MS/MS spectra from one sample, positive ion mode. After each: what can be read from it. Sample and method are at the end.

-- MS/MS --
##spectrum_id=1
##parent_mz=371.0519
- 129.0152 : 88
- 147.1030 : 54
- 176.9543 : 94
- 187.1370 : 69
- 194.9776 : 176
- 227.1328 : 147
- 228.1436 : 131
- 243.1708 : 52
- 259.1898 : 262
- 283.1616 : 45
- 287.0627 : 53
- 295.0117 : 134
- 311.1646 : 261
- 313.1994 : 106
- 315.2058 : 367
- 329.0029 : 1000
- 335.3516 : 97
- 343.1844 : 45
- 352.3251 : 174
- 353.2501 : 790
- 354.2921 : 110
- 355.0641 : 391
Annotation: Likely metal adduct ion. A better scan would help confirm this. Eluted at 17.8 min.

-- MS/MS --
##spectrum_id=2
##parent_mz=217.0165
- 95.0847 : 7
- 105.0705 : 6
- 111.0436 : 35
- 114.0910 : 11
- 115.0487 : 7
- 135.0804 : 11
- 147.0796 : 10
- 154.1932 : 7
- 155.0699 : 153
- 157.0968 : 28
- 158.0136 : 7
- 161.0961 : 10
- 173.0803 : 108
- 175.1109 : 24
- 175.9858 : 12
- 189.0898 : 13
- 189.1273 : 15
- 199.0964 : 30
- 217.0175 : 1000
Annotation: Low-mass fragments fit 111.0436 C6H7O2+. No formula scored well. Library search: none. Eluted at 17.8 min.

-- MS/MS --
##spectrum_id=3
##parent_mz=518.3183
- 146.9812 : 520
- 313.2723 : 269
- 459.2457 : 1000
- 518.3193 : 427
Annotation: A weak lead: LPC 16:0, C24H50NO7P, [M+Na]+. Eluted at 18.0 min.
Assigned peaks: 146.9812: C2H5NaO4P+; 313.2723: C19H37O3+; 459.2457: C21H41NaO7P+ (loss of C3H9N); 518.3193: C24H50NNaO7P+ (precursor)

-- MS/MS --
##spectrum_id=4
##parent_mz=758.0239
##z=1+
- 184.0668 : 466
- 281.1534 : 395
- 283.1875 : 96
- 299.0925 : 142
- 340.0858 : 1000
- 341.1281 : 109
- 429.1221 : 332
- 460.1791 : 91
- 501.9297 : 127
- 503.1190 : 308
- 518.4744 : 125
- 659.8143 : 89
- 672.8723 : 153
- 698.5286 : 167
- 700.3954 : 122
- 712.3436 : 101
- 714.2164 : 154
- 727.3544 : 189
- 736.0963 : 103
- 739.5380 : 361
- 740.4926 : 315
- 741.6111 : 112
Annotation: Likely siloxane background ion. A better scan would help confirm this. Eluted at 18.0 min.

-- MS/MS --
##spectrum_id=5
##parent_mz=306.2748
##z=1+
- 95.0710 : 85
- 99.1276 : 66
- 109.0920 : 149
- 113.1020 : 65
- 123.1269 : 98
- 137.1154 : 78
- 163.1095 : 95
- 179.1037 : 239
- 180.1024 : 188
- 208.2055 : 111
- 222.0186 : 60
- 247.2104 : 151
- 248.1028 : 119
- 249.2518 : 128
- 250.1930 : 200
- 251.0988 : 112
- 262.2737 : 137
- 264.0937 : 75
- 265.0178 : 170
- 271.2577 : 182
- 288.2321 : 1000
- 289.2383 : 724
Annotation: Best ion formula, uncertain: C18H37NNaO+. This ion alone may not settle the call. Some main peaks are unassigned, so the spectrum may be mixed. Eluted at 18.1 min.

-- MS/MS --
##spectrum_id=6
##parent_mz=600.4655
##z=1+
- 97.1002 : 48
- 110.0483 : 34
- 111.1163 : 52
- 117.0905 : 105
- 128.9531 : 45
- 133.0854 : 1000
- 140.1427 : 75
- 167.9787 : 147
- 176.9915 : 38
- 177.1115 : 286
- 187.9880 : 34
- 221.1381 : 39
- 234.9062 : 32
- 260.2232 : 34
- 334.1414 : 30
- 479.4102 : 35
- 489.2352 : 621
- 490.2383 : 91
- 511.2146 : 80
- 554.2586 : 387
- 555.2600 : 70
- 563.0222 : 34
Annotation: Likely Polidocanol, CCCCCCCCCCCCOCCOCCOCCOCCOCCOCCOCCOCCOCCO or a close isomer (C30H62O10, [M+NH4]+). Class: Organooxygen compounds. Eluted at 18.1 min.
Assigned peaks: 97.1002: C7H13+; 111.1163: C8H15+; 117.0905: C6H13O2+; 133.0854: C6H13O3+; 177.1115: C8H17O4+
Candidates for C30H62O10 [M+NH4]+, with the chance of each: 75% Polidocanol, CCCCCCCCCCCCOCCOCCOCCOCCOCCOCCOCCOCCOCCO; 25% none of these

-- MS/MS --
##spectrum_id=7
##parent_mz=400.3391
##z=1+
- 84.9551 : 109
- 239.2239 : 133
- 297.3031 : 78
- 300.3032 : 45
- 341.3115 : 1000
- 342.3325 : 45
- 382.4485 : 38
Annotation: Ion formula C23H46NO4+; adduct and structure open. Some main peaks are unassigned, so the spectrum may be mixed. Eluted at 18.2 min.

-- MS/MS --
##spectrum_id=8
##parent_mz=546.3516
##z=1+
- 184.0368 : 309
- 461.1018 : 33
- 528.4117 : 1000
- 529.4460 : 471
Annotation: Ion formula C28H53NO7P+; adduct and structure open. A better scan would help confirm this. Some main peaks are unassigned, so the spectrum may be mixed. Eluted at 18.2 min.

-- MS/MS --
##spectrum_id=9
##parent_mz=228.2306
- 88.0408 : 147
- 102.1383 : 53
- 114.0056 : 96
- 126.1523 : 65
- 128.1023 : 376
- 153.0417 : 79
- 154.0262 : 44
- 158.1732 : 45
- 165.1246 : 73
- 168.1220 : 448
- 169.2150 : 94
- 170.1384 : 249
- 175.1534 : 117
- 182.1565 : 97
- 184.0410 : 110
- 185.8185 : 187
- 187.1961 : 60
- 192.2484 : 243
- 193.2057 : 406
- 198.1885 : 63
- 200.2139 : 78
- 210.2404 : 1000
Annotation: Best ion formula, uncertain: C14H30NO+. Some main peaks are unassigned, so the spectrum may be mixed. Eluted at 18.4 min.

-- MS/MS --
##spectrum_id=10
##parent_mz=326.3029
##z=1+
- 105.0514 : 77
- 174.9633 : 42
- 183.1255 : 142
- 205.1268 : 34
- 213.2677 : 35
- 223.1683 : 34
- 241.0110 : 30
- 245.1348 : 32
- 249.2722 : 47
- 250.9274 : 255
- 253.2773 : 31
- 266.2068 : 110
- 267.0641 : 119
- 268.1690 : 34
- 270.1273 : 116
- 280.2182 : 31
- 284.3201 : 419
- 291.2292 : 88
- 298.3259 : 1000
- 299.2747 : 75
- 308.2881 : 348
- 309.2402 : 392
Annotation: Best ion formula, uncertain: C20H40NO2+. Some main peaks are unassigned, so the spectrum may be mixed. Eluted at 18.4 min.

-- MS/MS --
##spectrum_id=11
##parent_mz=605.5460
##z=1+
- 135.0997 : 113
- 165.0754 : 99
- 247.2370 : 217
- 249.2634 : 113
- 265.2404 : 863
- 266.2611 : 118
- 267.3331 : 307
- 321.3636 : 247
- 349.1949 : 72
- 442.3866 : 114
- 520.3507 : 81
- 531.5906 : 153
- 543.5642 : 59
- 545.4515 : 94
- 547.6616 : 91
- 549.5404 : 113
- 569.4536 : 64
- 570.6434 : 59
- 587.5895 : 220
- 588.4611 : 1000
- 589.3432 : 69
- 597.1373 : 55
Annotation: Best ion formula, uncertain: C39H73O4+. Eluted at 18.5 min.

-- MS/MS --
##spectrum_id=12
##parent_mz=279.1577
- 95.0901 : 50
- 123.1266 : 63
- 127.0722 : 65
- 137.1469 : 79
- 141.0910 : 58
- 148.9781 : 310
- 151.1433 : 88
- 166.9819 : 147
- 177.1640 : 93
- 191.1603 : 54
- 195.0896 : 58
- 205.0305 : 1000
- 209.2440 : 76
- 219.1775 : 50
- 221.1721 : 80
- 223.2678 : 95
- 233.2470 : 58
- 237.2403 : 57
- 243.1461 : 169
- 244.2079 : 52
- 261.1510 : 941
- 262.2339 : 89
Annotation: Ion formula C16H23O4+; adduct and structure open. A better scan would help confirm this. Some main peaks are unassigned, so the spectrum may be mixed. Eluted at 18.6 min.

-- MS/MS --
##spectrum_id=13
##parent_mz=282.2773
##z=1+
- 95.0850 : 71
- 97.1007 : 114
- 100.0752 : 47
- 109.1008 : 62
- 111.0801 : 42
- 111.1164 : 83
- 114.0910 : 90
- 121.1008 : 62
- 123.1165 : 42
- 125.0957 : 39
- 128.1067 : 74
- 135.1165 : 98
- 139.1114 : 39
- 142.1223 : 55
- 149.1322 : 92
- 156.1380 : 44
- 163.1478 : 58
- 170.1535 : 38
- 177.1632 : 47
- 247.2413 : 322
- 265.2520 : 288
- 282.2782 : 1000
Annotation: A weak lead: FA 18:1 amide, C18H35NO, [M+H]+. Eluted at 18.6 min.
Assigned peaks: 95.0850: C7H11+; 97.1007: C7H13+; 100.0752: C5H10NO+; 109.1008: C8H13+; 111.0801: C7H11O+; 111.1164: C8H15+; 114.0910: C6H12NO+; 121.1008: C9H13+; 123.1165: C9H15+; 125.0957: C8H13O+; 128.1067: C7H14NO+; 135.1165: C10H15+; 139.1114: C9H15O+; 142.1223: C8H16NO+; 149.1322: C11H17+; 156.1380: C9H18NO+; 170.1535: C10H20NO+; 247.2413: C18H31+ (loss of H2O + NH3); 265.2520: C18H33O+ (loss of NH3); 282.2782: C18H36NO+ (precursor)

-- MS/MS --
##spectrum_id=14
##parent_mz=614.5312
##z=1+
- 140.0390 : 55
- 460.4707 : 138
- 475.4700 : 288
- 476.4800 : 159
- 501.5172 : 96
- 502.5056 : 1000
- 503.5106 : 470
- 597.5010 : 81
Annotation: Likely inorganic or metal-containing ion. A better scan would help confirm this. Eluted at 18.6 min.

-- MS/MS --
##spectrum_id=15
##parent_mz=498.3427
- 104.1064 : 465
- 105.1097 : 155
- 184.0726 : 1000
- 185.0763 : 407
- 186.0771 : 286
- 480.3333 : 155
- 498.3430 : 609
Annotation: Ion formula C24H51NO7P+; adduct and structure open. Class: Glycerophospholipids. What was isolated is the M+2 isotope of that ion. Eluted at 18.7 min.

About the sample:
Source: Homo sapiens
Mass spectrometer: LTQ Orbitrap Velos
Study design: Human Calu-3 2B4 lung cells were mock-treated or infected with MERS-CoV variants (icMERS, RFP-reporter, and deletion mutants delta16, delta35, delta4b) and sampled over a time course. Lipid extracts were analysed to study the host lipidome response to infection.
Time: 0 hours
Material: Calu-3 2B4 cells
Method: lipidomics, positive mode
Treatment: MERS-CoV delta35 mutant infection
Dataset: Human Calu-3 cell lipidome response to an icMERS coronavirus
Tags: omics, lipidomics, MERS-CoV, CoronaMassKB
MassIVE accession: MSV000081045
